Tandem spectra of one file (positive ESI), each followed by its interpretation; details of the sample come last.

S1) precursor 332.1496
286.883/8
268.874/15
228.880/6
150.063/10
149.060/100 "C9H9O2+"
105.034/7 "C7H5O+"
Call: Tentative composition C18H22NO5+. Another ion of the same compound would help confirm this. Estimated probability 0.82. Eluted at 8.3 min.

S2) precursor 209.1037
168.077/100 "C7H10N3O2+ loss of C2H3N"
164.082/11 "C8H10N3O+ loss of CH3NO"
163.098/23 "C8H11N4+ loss of CH2O2"
150.067/26 "C7H8N3O+ loss of C2H5NO"
138.103/7 "C7H12N3+ loss of C2HNO2"
136.087/7 "C7H10N3+ loss of C2H3NO2"
124.087/10 "C6H10N3+ loss of C3H3NO2"
122.072/16 "C6H8N3+ loss of C3H5NO2"
117.960/7
112.087/7 "C5H10N3+ loss of C4H3NO2"
111.055/8 "C5H7N2O+ loss of C4H6N2O"
110.072/9 "C5H8N3+ loss of C4H5NO2"
97.076/8 "C5H9N2+"
83.061/6 "C4H7N2+"
Call: Tentative composition C9H13N4O2+. Estimated probability 0.88. Eluted at 8.1 min.

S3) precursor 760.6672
312.298/17
311.295/91 "C20H39O2+"
284.267/17
283.263/100 "C18H35O2+"
Call: [M+NH4]+ of C44H86O8; probably CCCCCCCCCCCCCCCCCC(=O)OCCOCCOCCOCCOCCOC(=O)CCCCCCCCCCCCCCC or a near isomer. Estimated probability 0.78. Eluted at 8.3 min.
Possible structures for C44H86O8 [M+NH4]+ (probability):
CCCCCCCCCCCCCCCCCC(=O)OCCOCCOCCOCCOCCOC(=O)CCCCCCCCCCCCCCC, p=0.78
none of these, p=0.22

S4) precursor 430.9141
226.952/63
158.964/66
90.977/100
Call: Reads as salt cluster ion (C6H6O12Na7+). Estimated probability 0.84. Eluted at 8.3 min.

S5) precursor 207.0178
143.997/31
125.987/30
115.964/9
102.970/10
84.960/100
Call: Reads as inorganic or metal-containing ion. Estimated probability 0.80. Eluted at 8.4 min.

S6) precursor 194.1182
194.118/100 "C11H16NO2+ precursor"
152.144/6
136.121/5
136.048/5
135.117/43 "C10H15+ loss of CHNO2"
135.044/54 "C8H7O2+ loss of C3H9N"
109.101/2 "C8H13+ loss of C3H3NO2"
107.086/7 "C8H11+ loss of C3H5NO2"
93.070/12 "C7H9+"
89.060/10
60.045/13 "C2H6NO+"
58.066/16 "C3H8N+"
Call: Tentative composition C11H16NO2+. Estimated probability 0.80. Eluted at 8.3 min.
Possible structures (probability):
(3-carboxyphenyl)methyl-trimethylazanium, C[N+](C)(C)Cc1cccc(C(=O)O)c1 as [M]+, p=0.30
(4-carboxyphenyl)methyl-trimethylazanium, C[N+](C)(C)Cc1ccc(C(=O)O)cc1 as [M]+, p=0.17
1,3-Benzodioxolylbutanamine, CCC(N)Cc1ccc2c(c1)OCO2 as [M+H]+, p=0.07
none of these, p=0.46

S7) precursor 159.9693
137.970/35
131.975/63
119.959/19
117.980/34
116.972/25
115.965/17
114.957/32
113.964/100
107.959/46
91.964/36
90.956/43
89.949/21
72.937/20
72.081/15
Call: Reads as inorganic or metal-containing ion. Estimated probability 0.80. Eluted at 8.4 min.

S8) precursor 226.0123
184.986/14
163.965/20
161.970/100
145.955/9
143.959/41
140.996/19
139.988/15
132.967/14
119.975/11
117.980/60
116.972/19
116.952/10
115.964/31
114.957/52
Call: Reads as inorganic or metal-containing ion. Estimated probability 0.80. Eluted at 8.4 min.

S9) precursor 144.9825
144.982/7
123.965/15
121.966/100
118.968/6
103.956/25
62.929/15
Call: Reads as inorganic or metal-containing ion. Estimated probability 0.80. Eluted at 8.4 min.

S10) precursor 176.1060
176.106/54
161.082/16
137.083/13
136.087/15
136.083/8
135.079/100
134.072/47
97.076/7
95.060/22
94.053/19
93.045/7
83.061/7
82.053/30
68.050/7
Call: Low-mass fragments fit 161.082 C8H9N4+, 137.083 C6H9N4+, 136.087 C7H10N3+, 134.072 C7H8N3+, 68.050 C4H6N+. Eluted at 8.1 min.

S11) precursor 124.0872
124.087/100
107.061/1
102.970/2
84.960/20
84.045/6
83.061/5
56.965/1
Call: Composition C6H10N3+; not identified further. Possibly formed in the source. Eluted at 8.4 min.

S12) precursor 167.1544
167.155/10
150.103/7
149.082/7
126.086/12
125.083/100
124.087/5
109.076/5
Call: Tentative composition C10H19N2+. Another ion of the same compound would help confirm this. Much of the strong signal is not assigned to this ion. Eluted at 8.1 min.

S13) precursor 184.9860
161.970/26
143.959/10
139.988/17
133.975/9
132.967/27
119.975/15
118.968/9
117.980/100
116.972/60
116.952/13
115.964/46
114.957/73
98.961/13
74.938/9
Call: Reads as inorganic or metal-containing ion. Estimated probability 0.80. Eluted at 8.3 min.

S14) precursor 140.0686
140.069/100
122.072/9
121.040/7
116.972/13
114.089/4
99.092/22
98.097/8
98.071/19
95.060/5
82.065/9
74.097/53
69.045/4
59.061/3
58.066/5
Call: Low-mass fragments fit 98.071 C4H8N3+, 95.060 C5H7N2+, 69.045 C3H5N2+, 59.061 C2H7N2+, 58.066 C3H8N+. Eluted at 8.3 min.

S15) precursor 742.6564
491.274/5
424.073/5
385.232/5
312.298/15
311.295/100 "C20H39O2+"
310.283/10
309.279/88 "C20H37O2+"
283.263/5
109.102/14 "C8H13+"
95.086/7 "C7H11+"
83.086/7 "C6H11+"
71.086/7 "C5H11+"
69.070/6 "C5H9+"
67.055/6 "C5H7+"
Call: Tentative composition C44H88NO7+. Another ion of the same compound would help confirm this. Estimated probability 0.84. Eluted at 8.2 min.

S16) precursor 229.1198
229.120/39 "C11H13N6+ precursor"
212.094/8 "C11H10N5+ loss of NH3"
206.104/7
188.106/44 "C10H12N4+•"
188.094/36 "C9H10N5+ loss of C2H3N"
187.098/23 "C10H11N4+ loss of CH2N2"
173.083/9 "C9H9N4+ loss of C2H4N2"
161.082/10 "C8H9N4+ loss of C3H4N2"
149.082/7 "C7H9N4+ loss of C4H4N2"
148.087/8 "C8H10N3+ loss of C3H3N3"
148.070/7
147.067/100 "C7H7N4+ loss of C4H6N2"
110.072/7 "C5H8N3+"
106.040/42 "C5H4N3+"
Call: Tentative composition C11H13N6+. The call may need more than this one scan. Estimated probability 0.68. Eluted at 8.1 min.

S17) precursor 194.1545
194.155/100 "C12H20NO+ precursor"
152.144/18 "C10H18N+ loss of C2H2O"
152.119/4
136.121/10
136.048/8
135.117/90 "C10H15+ loss of C2H5NO"
135.044/86
109.101/7 "C8H13+ loss of C4H7NO"
107.086/16 "C8H11+ loss of C4H9NO"
107.049/4 "C7H7O+ loss of C5H13N"
93.070/34 "C7H9+"
89.060/15
60.045/33 "C2H6NO+"
58.066/33 "C3H8N+"
Call: Ion C12H20NO+, likely [M+H]+ of C12H19NO; structure open. Estimated probability 0.84. Eluted at 8.2 min.
Possible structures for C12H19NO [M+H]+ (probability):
N-(1-adamantyl)acetamide, CC(=O)NC12CC3CC(CC(C3)C1)C2, p=0.06
N-(4,7,7-trimethyl-3-bicyclo[4.1.0]hept-4-enyl)acetamide, CC(=O)NC1CC2C(C=C1C)C2(C)C, p=0.04
none of these, p=0.90

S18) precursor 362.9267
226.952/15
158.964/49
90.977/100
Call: Reads as salt cluster ion (C5H5O10Na6+). Estimated probability 0.94. Eluted at 8.2 min.

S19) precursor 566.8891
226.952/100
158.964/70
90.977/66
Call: Reads as inorganic or metal-containing ion. Estimated probability 0.80. Eluted at 8.3 min.

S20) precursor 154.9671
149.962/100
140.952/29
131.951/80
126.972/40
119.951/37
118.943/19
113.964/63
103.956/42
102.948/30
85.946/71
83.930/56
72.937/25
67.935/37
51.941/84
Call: Reads as inorganic or metal-containing ion. Estimated probability 0.80. Eluted at 8.4 min.

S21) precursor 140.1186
140.119/27 "C7H14N3+ precursor"
123.092/16 "C7H11N2+ loss of NH3"
122.072/47
116.972/17
108.068/15 "C6H8N2+•"
100.051/9
99.092/9 "C5H11N2+ loss of C2H3N"
99.075/8
98.071/100 "C4H8N3+ loss of C3H6"
97.076/11 "C5H9N2+ loss of C2H5N"
95.060/33 "C5H7N2+ loss of C2H7N"
81.045/16 "C4H5N2+ loss of C3H9N"
59.061/8 "C2H7N2+ loss of C5H7N"
58.066/8 "C3H8N+ loss of C4H6N2"
Call: Ion C7H14N3+, likely [M+H]+ of C7H13N3; structure open. Estimated probability 0.87. Eluted at 8.1 min.

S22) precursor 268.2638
268.264/100 "C17H34NO+ precursor"
226.253/33 "C15H32N+ loss of C2H2O"
211.123/10
184.101/10
158.964/8
111.117/20 "C8H15+"
97.101/26 "C7H13+"
90.977/30
83.086/39 "C6H11+"
71.086/10 "C5H11+"
69.070/43 "C5H9+"
60.045/27 "C2H6NO+"
57.070/18 "C4H9+"
55.055/14 "C4H7+"
Call: Tentative composition C17H34NO+. Estimated probability 0.88. Eluted at 8.3 min.

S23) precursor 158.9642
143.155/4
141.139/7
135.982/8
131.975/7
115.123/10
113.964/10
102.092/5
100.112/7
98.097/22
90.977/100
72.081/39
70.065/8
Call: Reads as inorganic or metal-containing ion. This scan alone may not settle the call. Estimated probability 0.78. Eluted at 8.3 min.

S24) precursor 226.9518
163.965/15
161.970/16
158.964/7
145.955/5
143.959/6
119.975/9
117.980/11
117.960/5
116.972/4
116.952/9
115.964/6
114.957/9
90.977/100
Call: Reads as inorganic or metal-containing ion. Estimated probability 0.80. Eluted at 8.3 min.

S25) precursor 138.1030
138.103/100 "C7H12N3+ precursor"
122.072/11 "C6H8N3+ loss of CH4"
121.076/6 "C7H9N2+ loss of NH3"
121.040/37
111.056/5
98.071/22 "C4H8N3+ loss of C3H4"
98.060/16
97.076/13 "C5H9N2+ loss of C2H3N"
96.056/10 "C4H6N3+ loss of C3H6"
95.061/6 "C5H7N2+ loss of C2H5N"
81.045/5 "C4H5N2+ loss of C3H7N"
74.097/27
56.050/9 "C3H6N+ loss of C4H6N2"
55.055/10 "C4H7+ loss of C3H5N3"
Call: Composition C7H12N3+; not identified further. This scan alone may not settle the call. Estimated probability 0.94. Eluted at 8.2 min.

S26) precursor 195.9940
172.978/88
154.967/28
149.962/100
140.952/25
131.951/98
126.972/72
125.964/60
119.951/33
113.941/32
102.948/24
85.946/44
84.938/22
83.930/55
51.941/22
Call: Reads as inorganic or metal-containing ion. Estimated probability 0.80. Eluted at 8.4 min.

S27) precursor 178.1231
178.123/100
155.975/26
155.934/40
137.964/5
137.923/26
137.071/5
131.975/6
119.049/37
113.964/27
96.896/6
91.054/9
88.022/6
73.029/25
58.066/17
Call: Tentative composition C11H16NO+. Eluted at 8.4 min.

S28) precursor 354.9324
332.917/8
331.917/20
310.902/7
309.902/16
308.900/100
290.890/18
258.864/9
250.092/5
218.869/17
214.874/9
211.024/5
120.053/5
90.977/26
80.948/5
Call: Reads as inorganic or metal-containing ion. Estimated probability 0.80. Eluted at 8.3 min.

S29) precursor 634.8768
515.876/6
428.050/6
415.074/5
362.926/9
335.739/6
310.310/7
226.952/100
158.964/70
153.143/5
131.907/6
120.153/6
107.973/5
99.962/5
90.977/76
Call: Reads as inorganic or metal-containing ion. Estimated probability 0.80. Eluted at 8.3 min.

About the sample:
MS platform: Q Exactive
Run type: blank
Data set: U19 T1000 Serum Untargeted Metabolomics
Accession: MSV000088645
